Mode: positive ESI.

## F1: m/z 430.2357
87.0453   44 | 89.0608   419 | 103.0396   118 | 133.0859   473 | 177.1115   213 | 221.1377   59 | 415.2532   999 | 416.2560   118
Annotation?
Low-mass fragments fit 133.0859 C6H13O3+, 103.0396 C4H7O3+. Formula: undetermined. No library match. tR 2.8 min.

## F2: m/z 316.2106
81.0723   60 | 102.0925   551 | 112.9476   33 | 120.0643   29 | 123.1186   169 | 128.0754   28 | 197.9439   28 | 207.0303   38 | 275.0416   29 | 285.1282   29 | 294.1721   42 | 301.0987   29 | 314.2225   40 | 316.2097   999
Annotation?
The ion is C16H30NO5+. This scan alone may not settle the call. tR 2.6 min.

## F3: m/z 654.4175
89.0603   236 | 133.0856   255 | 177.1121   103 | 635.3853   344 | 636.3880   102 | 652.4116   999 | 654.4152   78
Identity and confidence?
[M+NH4]+ of C28H58O15; best candidate, uncertain: HO-PEG14-OH, OCCOCCOCCOCCOCCOCCOCCOCCOCCOCCOCCOCCOCCOCCO. What was isolated is the M+2 isotope of that ion. tR 3.2 min.

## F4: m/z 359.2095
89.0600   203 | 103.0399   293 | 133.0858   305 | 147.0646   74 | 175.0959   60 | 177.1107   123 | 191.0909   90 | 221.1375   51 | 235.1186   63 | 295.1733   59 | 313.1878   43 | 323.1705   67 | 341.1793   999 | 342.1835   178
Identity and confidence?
Likely magnesium adduct ion: MgC17H35O4S+. tR 2.5 min.

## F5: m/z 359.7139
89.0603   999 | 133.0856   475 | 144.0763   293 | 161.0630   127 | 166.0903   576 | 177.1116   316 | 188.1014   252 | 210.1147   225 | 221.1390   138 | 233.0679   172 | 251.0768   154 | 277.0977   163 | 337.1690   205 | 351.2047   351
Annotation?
Low-mass fragments fit 144.0763 C5H10N3O2+, 89.0603 C4H9O2+. Formula: undetermined. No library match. tR 3.2 min.

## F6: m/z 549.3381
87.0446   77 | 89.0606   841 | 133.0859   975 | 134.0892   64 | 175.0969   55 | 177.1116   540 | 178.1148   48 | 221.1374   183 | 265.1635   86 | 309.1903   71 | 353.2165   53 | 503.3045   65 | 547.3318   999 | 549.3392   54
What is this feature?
Low-mass fragments fit 133.0859 C6H13O3+, 87.0446 C4H7O2+. Formula: undetermined. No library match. tR 3.0 min.

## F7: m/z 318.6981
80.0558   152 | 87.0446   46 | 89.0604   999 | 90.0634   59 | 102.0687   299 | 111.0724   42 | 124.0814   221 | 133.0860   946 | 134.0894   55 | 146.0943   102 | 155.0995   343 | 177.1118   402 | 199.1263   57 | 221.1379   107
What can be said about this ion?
Low-mass fragments fit 89.0604 C4H9O2+. Formula: undetermined. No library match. tR 3.2 min.

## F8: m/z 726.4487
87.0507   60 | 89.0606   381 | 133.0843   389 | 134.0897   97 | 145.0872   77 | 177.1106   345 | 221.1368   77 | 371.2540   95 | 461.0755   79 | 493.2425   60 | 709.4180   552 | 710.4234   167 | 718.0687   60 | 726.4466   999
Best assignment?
Ion formula probably C31H68NO17+. This scan alone may not settle the call. tR 3.1 min.

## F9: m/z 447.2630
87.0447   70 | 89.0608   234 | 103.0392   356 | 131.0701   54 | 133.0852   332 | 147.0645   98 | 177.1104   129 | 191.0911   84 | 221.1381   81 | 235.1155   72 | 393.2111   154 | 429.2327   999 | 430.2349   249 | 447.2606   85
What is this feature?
Low-mass fragments fit 103.0392 C4H7O3+, 87.0447 C4H7O2+. Formula: undetermined. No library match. tR 2.8 min.

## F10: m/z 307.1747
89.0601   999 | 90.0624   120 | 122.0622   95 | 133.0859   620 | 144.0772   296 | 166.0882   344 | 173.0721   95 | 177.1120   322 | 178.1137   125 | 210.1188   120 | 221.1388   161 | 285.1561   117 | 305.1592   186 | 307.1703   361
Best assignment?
Low-mass fragments fit 133.0859 C6H13O3+, 89.0601 C4H9O2+. Formula: undetermined. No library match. tR 3.1 min.

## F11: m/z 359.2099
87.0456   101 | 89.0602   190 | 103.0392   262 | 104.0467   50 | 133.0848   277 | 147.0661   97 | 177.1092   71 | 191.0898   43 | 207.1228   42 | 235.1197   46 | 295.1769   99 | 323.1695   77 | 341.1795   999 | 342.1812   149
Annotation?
Likely magnesium adduct ion: MgC17H35O4S+. tR 2.6 min.

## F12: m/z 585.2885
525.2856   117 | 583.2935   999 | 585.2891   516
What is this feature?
Ion formula probably C24H50KO13+. Another ion of the same compound would help confirm this. Much of the strong signal is not assigned to this ion. tR 3.0 min.

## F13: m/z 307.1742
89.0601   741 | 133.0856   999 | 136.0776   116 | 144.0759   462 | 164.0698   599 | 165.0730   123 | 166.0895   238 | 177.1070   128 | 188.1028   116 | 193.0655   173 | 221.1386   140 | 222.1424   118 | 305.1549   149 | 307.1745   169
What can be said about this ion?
Low-mass fragments fit 144.0759 C5H10N3O2+, 89.0601 C4H9O2+. Formula: undetermined. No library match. tR 3.1 min.

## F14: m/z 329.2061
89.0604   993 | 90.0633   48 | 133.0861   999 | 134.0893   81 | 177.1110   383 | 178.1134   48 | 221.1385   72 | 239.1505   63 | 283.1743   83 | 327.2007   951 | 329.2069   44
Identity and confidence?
Low-mass fragments fit 133.0861 C6H13O3+, 89.0604 C4H9O2+. Formula: undetermined. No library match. tR 2.5 min.

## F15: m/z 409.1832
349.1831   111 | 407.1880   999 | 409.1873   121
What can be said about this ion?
The ion is C16H34KO9+. Another ion of the same compound would help confirm this. Much of the strong signal is not assigned to this ion. tR 2.7 min.

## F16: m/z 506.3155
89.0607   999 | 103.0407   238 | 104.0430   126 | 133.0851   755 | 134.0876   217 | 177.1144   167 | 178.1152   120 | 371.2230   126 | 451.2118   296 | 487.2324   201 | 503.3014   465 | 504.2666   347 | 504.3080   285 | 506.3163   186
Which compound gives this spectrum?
Ion formula probably C21H48NO12+. This scan alone may not settle the call. tR 2.9 min.

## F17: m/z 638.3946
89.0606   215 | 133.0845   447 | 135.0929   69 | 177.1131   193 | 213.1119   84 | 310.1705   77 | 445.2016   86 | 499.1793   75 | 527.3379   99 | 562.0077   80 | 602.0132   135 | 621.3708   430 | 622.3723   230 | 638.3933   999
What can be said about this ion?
Ion formula probably C27H60NO15+. This scan alone may not settle the call. tR 3.0 min.

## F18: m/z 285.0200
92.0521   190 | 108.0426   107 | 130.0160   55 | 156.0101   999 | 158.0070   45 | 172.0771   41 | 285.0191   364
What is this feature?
[M+H]+ of C10H9ClN4O2S, probably Sulfachloropyridazine, Nc1ccc(S(=O)(=O)Nc2ccc(Cl)nn2)cc1. tR 3.0 min.
Peak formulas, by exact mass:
108.0426 = C4H4N4+•
130.0160 = C4H5ClN3+
285.0191 = precursor
Chance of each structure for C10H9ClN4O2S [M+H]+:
0.74 Sulfachloropyridazine, Nc1ccc(S(=O)(=O)Nc2ccc(Cl)nn2)cc1
0.09 Sulfaclozine, Nc1ccc(S(=O)(=O)Nc2cncc(Cl)n2)cc1
0.17 none of these

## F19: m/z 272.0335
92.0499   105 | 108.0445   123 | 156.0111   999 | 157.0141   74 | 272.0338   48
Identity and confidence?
[M+H]+ of C9H10N4O2S2; best candidate, uncertain: sulfamethizole, Cc1nnc(NS(=O)(=O)c2ccc(N)cc2)s1. What was isolated is the M+1 isotope of that ion. tR 2.7 min.

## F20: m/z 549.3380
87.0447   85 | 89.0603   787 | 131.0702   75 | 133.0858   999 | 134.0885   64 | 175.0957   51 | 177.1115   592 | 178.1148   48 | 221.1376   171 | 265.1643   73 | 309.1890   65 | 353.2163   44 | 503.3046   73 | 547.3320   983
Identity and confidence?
Low-mass fragments fit 131.0702 C6H11O3+, 89.0603 C4H9O2+, 87.0447 C4H7O2+. Formula: undetermined. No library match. tR 3.0 min.

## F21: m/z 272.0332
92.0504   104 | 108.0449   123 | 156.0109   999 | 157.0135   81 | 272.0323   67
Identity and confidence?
[M+H]+ of C9H10N4O2S2; best candidate, uncertain: sulfamethizole, Cc1nnc(NS(=O)(=O)c2ccc(N)cc2)s1. What was isolated is the M+1 isotope of that ion. tR 2.7 min.

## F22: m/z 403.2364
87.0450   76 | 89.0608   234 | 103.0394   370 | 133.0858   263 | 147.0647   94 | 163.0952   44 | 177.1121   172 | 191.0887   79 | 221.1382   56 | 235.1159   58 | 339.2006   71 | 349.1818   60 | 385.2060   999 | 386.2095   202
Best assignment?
Likely magnesium adduct ion: MgC14H36N4O6Na+. tR 2.7 min.

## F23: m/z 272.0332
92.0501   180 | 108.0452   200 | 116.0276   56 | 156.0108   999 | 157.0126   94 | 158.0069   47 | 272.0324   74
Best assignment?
[M+H]+ of C9H10N4O2S2; a weak lead is sulfamethizole, Cc1nnc(NS(=O)(=O)c2ccc(N)cc2)s1 or something close to it. What was isolated is the M+1 isotope of that ion. tR 2.7 min.

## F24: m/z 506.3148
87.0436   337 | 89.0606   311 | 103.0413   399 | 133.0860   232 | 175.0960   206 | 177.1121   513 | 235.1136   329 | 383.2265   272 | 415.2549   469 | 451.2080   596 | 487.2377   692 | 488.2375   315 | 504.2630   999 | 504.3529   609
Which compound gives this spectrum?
Ion formula probably C21H48NO12+. This scan alone may not settle the call. tR 2.9 min.

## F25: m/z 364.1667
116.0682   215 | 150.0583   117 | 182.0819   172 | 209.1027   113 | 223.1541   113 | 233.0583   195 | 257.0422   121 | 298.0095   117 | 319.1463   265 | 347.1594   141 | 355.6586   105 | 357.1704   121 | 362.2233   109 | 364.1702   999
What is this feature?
Ion formula probably C21H22N3O3+. This scan alone may not settle the call. tR 2.5 min.

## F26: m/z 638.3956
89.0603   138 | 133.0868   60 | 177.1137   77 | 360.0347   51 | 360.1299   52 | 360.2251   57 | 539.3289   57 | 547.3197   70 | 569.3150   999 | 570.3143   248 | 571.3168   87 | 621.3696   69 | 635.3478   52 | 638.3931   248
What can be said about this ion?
Ion formula probably C27H60NO15+. This scan alone may not settle the call. Much of the strong signal is not assigned to this ion. tR 3.0 min.

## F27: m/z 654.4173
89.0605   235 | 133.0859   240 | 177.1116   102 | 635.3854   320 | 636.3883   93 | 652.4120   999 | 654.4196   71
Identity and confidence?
[M+NH4]+ of C28H58O15; best candidate, uncertain: HO-PEG14-OH, OCCOCCOCCOCCOCCOCCOCCOCCOCCOCCOCCOCCOCCOCCO. What was isolated is the M+2 isotope of that ion. tR 3.2 min.

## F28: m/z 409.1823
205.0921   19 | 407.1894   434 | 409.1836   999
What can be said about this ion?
Ion formula probably C16H34KO9+. Another ion of the same compound would help confirm this. tR 2.6 min.

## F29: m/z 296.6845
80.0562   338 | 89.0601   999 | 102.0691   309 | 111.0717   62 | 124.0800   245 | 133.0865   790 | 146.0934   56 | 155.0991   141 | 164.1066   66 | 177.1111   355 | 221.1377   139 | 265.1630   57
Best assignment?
Low-mass fragments fit 89.0601 C4H9O2+. Formula: undetermined. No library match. tR 3.1 min.

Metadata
Sample origin: Homo sapiens
Instrument: maXis impact HD
Study design: Untargeted stool metabolomics of citizen-scientist fecal swabs from the American Gut Project. Samples were chosen to compare people who reported recent antibiotic use with those who reported none, and people who eat many versus few plant types per week.
Sample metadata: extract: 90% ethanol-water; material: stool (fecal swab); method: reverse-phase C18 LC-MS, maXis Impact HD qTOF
Study: American Gut Phase 1 - Metabolomics
MassIVE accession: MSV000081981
